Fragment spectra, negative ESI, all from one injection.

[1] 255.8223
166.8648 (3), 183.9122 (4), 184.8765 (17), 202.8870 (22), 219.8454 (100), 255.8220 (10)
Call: Reads as inorganic or metal-containing ion. (p = 0.80). RT = 3.7 min CE 57.

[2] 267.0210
74.0246 (20, C2H4NO2-), 105.0442 (16), 153.0670 (100, C7H9N2O2-), 185.0560 (57, C7H9N2O4- loss of CH3ClS), 197.0563 (94, C8H9N2O4- loss of H3ClS), 231.0454 (37, C8H11N2O4S- loss of HCl)
Call: Tentatively 2-[(3-acetyl-1,3-thiazolidine-4-carbonyl)amino]acetic acid, CC(=O)N1CSCC1C(=O)NCC(=O)O or a related isomer (C8H12N2O4S, [M+Cl]-). Likely class: Carboxylic acids and derivatives. Another ion of the same compound would help confirm this. (p = 0.51). RT = 3.6 min CE 57.

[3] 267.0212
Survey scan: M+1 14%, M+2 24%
124.9760 (15), 140.9966 (22), 153.0674 (91, C7H9N2O2-), 185.0571 (39, C7H9N2O4- loss of CH3ClS), 197.0569 (100, C8H9N2O4- loss of H3ClS)
Call: Tentatively 2-[(3-acetyl-1,3-thiazolidine-4-carbonyl)amino]acetic acid, CC(=O)N1CSCC1C(=O)NCC(=O)O or a related isomer (C8H12N2O4S, [M+Cl]-). Likely class: Carboxylic acids and derivatives. Another ion of the same compound would help confirm this. (p = 0.51). RT = 3.5 min CE 57.

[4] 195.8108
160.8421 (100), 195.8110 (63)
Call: Reads as inorganic or metal-containing ion. (p = 0.80). RT = 3.6 min CE 57.

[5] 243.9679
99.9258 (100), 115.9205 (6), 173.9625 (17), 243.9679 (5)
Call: Reads as inorganic or metal-containing ion. (p = 0.80). RT = 3.6 min CE 57.

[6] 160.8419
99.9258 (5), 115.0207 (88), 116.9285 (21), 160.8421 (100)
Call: Reads as inorganic or metal-containing ion. (p = 0.80) The spectrum may be mixed. RT = 3.7 min CE 57.

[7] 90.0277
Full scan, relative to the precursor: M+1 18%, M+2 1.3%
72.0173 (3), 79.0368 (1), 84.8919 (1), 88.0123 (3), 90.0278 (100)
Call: Ion formula C3H5O3-; adduct and structure open. What was isolated is the M+1 isotope of that ion. RT = 3.5 min CE 57.

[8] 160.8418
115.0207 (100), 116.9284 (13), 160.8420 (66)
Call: Reads as inorganic or metal-containing ion. (p = 0.80) The spectrum may be mixed. RT = 3.5 min CE 57.

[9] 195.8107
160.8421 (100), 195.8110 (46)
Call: Reads as inorganic or metal-containing ion. (p = 0.80). RT = 3.7 min CE 57.

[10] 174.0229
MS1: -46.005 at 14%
61.9883 (100), 75.0790 (9), 99.9260 (21), 112.0402 (12, C5H6NO2- loss of CH2OS), 119.9388 (11), 130.0329 (32, C5H8NOS- loss of CO2)
Call: Ion formula C6H8NO3S-; adduct and structure open. A better scan would help confirm this. (p = 0.96). RT = 3.7 min CE 57.

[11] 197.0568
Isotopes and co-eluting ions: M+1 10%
109.0406 (12, C5H5N2O- loss of C3H4O3), 138.0437 (4), 153.0668 (100, C7H9N2O2- loss of CO2), 160.8420 (21), 161.8424 (3), 162.8390 (61), 197.0566 (12, precursor)
Call: Best ion formula, uncertain: C8H9N2O4-. (p = 0.75). RT = 3.6 min CE 57.

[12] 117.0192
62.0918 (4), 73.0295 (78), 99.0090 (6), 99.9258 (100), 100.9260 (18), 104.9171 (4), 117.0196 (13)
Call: Ion formula C4H5O4-; adduct and structure open. The spectrum may be mixed. RT = 3.7 min CE 57.

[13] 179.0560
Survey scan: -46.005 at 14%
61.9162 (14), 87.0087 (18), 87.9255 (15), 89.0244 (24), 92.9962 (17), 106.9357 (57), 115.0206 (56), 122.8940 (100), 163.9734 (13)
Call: Best ion formula, uncertain: C6H11O6-. Much of the strong signal is not assigned to this ion. RT = 3.5 min CE 57.

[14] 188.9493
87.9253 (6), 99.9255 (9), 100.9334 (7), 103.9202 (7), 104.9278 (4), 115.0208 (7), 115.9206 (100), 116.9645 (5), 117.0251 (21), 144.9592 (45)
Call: Reads as inorganic or metal-containing ion. (p = 0.80). RT = 3.6 min CE 57.

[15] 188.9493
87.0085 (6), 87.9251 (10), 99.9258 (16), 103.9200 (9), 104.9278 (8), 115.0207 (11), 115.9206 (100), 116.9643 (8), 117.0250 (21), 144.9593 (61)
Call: Reads as inorganic or metal-containing ion. (p = 0.80). RT = 3.7 min CE 57.

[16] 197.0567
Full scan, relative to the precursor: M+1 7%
109.0407 (28, C5H5N2O- loss of C3H4O3), 112.0403 (3), 138.0432 (3), 153.0669 (100, C7H9N2O2- loss of CO2), 160.8421 (31), 161.8424 (4), 162.8391 (85), 197.0569 (10, precursor)
Call: Best ion formula, uncertain: C8H9N2O4-. (p = 0.75). RT = 3.6 min CE 57.

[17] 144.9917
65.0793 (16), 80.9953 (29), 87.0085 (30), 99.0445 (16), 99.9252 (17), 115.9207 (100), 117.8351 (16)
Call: Best ion formula, uncertain: C3HF4O2-. A better scan would help confirm this. Much of the strong signal is not assigned to this ion. The spectrum may be mixed. RT = 3.5 min CE 57.

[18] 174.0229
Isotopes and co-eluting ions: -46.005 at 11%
61.9883 (100), 84.0456 (9, C4H6NO- loss of C2H2O2S), 99.9259 (17), 112.0403 (19, C5H6NO2- loss of CH2OS), 130.0329 (67, C5H8NOS- loss of CO2), 146.0286 (10, C5H8NO2S- loss of CO), 174.0221 (10, precursor)
Call: Ion formula C6H8NO3S-; adduct and structure open. A better scan would help confirm this. (p = 0.96). RT = 3.6 min CE 57.

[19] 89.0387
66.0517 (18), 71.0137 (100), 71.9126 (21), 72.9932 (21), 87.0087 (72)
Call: Not annotated. The spectrum may be mixed. RT = 3.6 min CE 57.

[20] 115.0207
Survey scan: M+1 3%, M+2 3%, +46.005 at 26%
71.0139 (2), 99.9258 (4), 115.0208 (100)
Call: Reads as inorganic or metal-containing ion. A better scan would help confirm this. (p = 0.78). RT = 3.6 min CE 57.

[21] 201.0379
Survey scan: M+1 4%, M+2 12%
89.0245 (100, C3H5O3-), 164.8359 (4), 201.0387 (6, precursor)
Call: Best ion formula, uncertain: C6H10NaO6-. Another ion of the same compound would help confirm this. (p = 0.81). RT = 3.6 min CE 57.

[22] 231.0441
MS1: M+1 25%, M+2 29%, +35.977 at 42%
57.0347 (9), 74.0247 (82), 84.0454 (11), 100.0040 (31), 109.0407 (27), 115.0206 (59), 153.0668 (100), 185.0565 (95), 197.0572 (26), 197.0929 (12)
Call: Possibly a dimer of the ion at 115.0206. Losses from the precursor: H2S to 197.0572. RT = 3.5 min CE 57.

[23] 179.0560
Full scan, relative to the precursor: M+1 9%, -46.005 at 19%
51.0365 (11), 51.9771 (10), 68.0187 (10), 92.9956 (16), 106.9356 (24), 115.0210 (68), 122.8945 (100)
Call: Best ion formula, uncertain: C6H11O6-. Much of the strong signal is not assigned to this ion. RT = 3.7 min CE 57.

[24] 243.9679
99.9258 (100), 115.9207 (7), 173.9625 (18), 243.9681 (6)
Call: Reads as inorganic or metal-containing ion. (p = 0.80). RT = 3.5 min CE 57.

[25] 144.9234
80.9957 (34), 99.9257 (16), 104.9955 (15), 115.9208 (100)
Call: Reads as inorganic or metal-containing ion. A better scan would help confirm this. (p = 0.78) The spectrum may be mixed. RT = 3.6 min CE 57.

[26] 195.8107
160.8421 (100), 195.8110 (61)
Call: Reads as inorganic or metal-containing ion. A better scan would help confirm this. (p = 0.78). RT = 3.5 min CE 57.

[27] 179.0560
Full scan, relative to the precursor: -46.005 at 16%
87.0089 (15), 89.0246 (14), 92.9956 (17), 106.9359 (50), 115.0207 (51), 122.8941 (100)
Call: Best ion formula, uncertain: C6H11O6-. Much of the strong signal is not assigned to this ion. RT = 3.6 min CE 57.

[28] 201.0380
89.0244 (100, C3H5O3-), 164.8360 (4), 201.0389 (7, precursor)
Call: Best ion formula, uncertain: C6H10NaO6-. Another ion of the same compound would help confirm this. (p = 0.81). RT = 3.5 min CE 57.

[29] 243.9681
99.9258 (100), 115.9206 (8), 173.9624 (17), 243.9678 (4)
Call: Reads as inorganic or metal-containing ion. (p = 0.80). RT = 3.7 min CE 57.

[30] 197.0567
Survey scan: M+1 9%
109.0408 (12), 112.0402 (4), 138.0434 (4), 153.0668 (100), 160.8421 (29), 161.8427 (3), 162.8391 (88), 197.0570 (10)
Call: Best ion formula, uncertain: C8H9N2O4-. RT = 3.5 min CE 57.

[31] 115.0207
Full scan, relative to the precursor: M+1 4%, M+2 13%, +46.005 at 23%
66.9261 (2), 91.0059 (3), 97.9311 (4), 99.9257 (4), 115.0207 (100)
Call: Reads as inorganic or metal-containing ion. (p = 0.65). RT = 3.7 min CE 57.

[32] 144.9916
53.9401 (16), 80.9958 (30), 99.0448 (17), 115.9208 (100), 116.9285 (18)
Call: Best ion formula, uncertain: C3HF4O2-. Much of the strong signal is not assigned to this ion. RT = 3.5 min CE 57.

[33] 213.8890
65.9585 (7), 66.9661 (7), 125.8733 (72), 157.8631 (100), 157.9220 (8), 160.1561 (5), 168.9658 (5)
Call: Reads as inorganic or metal-containing ion. A better scan would help confirm this. (p = 0.78). RT = 3.5 min CE 57.

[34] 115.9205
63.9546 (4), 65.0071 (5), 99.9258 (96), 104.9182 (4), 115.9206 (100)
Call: Reads as inorganic or metal-containing ion. (p = 0.65). RT = 3.6 min CE 57.

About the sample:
Source: Homo sapiens
Mass spectrometer: Thermo Q Exactive HF hybrid Orbitrap
Study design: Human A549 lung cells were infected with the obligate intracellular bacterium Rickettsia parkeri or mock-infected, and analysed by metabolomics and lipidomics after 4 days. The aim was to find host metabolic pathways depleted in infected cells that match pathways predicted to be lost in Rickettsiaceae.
Treatment: mock infection (DMEM only)
Material: A549 cells
Strain: A549
Time: 4 days
Sample metadata: genotype: Human
Dataset: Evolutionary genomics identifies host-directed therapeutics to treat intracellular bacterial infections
